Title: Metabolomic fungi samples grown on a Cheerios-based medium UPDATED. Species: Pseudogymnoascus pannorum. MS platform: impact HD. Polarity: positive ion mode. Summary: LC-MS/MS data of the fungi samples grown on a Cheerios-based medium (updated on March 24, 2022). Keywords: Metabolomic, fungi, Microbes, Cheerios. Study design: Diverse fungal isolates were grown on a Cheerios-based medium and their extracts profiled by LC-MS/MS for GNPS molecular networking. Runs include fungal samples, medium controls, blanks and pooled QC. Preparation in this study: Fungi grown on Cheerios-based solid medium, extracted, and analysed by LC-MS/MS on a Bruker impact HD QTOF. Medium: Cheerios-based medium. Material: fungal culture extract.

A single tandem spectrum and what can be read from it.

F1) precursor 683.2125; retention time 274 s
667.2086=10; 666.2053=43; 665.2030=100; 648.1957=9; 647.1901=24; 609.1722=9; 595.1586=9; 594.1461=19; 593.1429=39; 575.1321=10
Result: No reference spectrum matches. Ranked ion formulas (unconfirmed): C29H40NaO17+, score 0.44. Precursor loses 2 H2O to 647.1901.
